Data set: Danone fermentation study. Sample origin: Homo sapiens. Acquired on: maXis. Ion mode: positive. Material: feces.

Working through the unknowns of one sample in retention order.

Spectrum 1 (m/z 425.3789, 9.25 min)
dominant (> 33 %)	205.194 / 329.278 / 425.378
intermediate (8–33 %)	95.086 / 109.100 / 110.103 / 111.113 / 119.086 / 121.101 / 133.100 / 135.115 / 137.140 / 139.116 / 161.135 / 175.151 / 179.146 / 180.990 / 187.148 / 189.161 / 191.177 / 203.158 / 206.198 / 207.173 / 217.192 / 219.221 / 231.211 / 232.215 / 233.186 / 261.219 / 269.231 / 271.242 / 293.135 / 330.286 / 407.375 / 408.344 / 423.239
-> The ion is C30H49O+. A better scan would help confirm this.

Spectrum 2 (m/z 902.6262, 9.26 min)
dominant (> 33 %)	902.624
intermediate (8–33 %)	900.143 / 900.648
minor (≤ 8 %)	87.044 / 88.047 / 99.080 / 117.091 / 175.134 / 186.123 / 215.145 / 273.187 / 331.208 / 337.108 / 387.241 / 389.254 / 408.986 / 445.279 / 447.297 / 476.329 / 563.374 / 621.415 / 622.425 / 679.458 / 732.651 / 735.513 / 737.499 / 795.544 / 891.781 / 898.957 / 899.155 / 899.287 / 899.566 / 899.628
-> Low-mass fragments fit 117.091 C6H13O2+, 87.044 C4H7O2+.

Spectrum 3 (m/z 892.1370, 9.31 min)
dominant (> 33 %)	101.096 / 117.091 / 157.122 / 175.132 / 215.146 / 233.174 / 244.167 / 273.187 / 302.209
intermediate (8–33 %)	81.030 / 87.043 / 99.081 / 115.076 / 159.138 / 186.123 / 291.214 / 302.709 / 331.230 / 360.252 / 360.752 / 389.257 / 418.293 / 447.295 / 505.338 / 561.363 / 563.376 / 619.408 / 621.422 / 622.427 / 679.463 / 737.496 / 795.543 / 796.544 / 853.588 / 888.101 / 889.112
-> Low-mass fragments fit 159.138 C9H19O2+, 157.122 C9H17O2+, 117.091 C6H13O2+, 115.076 C6H11O2+, 101.096 C6H13O+, 99.081 C6H11O+.

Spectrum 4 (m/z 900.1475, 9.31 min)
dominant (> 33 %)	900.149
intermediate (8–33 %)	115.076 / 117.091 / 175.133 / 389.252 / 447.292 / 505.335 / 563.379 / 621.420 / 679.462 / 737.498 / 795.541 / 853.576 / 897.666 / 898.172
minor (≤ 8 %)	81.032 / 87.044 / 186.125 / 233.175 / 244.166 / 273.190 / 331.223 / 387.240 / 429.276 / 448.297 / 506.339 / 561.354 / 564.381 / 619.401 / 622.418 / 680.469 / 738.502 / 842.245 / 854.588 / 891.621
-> Low-mass fragments fit 117.091 C6H13O2+, 115.076 C6H11O2+, 87.044 C4H7O2+.

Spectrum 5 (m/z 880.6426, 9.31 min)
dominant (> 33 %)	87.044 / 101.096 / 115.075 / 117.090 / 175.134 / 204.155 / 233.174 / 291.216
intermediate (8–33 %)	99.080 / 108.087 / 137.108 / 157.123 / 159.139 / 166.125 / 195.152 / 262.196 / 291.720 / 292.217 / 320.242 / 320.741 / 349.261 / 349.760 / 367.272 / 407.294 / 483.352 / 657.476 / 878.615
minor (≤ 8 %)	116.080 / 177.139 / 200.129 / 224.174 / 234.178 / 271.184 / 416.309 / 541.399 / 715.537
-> Low-mass fragments fit 115.075 C6H11O2+, 101.096 C6H13O+, 99.080 C6H11O+, 87.044 C4H7O2+.

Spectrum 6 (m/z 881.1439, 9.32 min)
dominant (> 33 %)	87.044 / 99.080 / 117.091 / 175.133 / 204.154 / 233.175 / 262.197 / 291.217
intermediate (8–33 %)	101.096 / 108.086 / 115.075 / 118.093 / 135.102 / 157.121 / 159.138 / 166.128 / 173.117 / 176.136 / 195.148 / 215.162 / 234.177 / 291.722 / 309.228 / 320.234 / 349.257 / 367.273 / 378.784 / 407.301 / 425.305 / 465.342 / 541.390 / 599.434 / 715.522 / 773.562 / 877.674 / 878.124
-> Low-mass fragments fit 173.117 C9H17O3+, 117.091 C6H13O2+, 115.075 C6H11O2+, 101.096 C6H13O+, 87.044 C4H7O2+.

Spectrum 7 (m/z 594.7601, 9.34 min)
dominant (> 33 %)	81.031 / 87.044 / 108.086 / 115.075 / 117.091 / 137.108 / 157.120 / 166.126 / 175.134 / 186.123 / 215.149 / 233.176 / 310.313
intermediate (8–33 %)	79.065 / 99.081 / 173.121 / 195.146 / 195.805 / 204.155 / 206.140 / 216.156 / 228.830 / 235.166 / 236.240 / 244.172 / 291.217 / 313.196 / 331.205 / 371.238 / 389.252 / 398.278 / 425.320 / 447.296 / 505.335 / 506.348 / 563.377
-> Low-mass fragments fit 117.091 C6H13O2+, 115.075 C6H11O2+, 87.044 C4H7O2+.

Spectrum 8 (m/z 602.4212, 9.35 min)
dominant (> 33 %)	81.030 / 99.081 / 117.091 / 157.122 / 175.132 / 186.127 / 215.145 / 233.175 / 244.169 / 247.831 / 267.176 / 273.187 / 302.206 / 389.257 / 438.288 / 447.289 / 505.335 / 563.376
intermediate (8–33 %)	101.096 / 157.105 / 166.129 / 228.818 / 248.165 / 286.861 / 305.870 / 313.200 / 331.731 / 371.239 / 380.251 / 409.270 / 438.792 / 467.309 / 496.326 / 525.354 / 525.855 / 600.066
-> Low-mass fragments fit 157.122 C9H17O2+, 117.091 C6H13O2+, 99.081 C6H11O+.

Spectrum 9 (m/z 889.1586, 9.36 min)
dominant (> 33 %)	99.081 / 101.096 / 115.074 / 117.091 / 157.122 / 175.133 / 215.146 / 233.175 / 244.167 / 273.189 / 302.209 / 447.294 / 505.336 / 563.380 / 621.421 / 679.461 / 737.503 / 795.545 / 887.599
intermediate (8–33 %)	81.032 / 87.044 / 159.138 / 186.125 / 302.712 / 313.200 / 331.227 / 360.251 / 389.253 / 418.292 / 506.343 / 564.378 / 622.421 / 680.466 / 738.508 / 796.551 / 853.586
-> Low-mass fragments fit 159.138 C9H19O2+, 157.122 C9H17O2+, 117.091 C6H13O2+, 101.096 C6H13O+, 99.081 C6H11O+, 87.044 C4H7O2+.

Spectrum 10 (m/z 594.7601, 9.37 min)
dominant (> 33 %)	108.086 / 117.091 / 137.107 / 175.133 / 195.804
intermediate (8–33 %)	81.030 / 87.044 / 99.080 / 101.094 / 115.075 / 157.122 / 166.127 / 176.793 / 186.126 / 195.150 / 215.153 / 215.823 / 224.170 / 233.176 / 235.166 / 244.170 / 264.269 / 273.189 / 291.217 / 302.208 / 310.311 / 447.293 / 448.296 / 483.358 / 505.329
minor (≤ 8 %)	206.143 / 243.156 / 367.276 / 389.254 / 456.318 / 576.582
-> Low-mass fragments fit 137.107 C8H13N2+, 117.091 C6H13O2+, 99.080 C6H11O+, 87.044 C4H7O2+.

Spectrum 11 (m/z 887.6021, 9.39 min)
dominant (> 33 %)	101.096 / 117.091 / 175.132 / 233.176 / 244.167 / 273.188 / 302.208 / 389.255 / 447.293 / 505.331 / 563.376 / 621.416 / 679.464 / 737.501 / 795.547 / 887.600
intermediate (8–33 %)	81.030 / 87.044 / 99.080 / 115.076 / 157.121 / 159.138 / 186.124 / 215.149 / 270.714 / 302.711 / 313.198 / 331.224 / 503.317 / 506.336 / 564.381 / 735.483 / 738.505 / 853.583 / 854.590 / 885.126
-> Low-mass fragments fit 159.138 C9H19O2+, 117.091 C6H13O2+, 101.096 C6H13O+, 99.080 C6H11O+, 87.044 C4H7O2+.

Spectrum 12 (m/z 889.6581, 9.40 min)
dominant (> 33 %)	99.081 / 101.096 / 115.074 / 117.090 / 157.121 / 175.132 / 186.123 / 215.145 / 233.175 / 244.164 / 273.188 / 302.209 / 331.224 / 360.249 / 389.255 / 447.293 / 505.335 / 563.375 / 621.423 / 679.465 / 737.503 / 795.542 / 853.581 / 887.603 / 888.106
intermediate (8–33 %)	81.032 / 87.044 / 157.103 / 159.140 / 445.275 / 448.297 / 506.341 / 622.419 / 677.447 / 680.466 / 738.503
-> Low-mass fragments fit 101.096 C6H13O+, 99.081 C6H11O+, 87.044 C4H7O2+.

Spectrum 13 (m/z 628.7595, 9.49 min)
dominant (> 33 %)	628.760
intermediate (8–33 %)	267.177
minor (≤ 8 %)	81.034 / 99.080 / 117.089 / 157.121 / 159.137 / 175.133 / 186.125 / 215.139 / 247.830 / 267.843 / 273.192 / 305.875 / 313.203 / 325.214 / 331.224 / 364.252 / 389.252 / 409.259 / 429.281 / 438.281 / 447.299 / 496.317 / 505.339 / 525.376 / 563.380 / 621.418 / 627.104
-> Low-mass fragments fit 99.080 C6H11O+, 81.034 C5H5O+.

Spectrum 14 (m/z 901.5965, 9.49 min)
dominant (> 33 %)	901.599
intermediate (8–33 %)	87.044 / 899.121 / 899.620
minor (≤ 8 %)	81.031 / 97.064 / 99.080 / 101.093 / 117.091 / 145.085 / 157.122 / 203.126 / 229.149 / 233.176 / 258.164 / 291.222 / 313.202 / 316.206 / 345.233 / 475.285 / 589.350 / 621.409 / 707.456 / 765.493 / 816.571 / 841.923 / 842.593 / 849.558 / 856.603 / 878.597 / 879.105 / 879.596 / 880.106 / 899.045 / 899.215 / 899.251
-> Low-mass fragments fit 157.122 C9H17O2+, 117.091 C6H13O2+, 99.080 C6H11O+, 87.044 C4H7O2+.

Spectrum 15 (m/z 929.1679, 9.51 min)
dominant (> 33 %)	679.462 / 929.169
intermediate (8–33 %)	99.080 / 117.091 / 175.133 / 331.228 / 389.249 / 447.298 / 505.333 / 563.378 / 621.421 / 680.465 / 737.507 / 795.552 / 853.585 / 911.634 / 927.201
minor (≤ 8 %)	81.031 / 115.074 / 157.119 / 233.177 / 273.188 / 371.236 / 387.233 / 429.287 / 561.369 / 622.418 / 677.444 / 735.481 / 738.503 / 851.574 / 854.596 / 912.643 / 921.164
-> Low-mass fragments fit 117.091 C6H13O2+, 99.080 C6H11O+.

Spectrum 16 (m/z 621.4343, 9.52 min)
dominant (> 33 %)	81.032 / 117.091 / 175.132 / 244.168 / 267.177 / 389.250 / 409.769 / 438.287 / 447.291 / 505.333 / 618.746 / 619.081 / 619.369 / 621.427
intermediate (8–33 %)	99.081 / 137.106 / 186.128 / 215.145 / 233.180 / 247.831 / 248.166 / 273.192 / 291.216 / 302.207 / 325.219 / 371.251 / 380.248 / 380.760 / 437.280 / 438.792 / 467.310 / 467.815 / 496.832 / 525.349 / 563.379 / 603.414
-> Low-mass fragments fit 117.091 C6H13O2+, 99.081 C6H11O+.
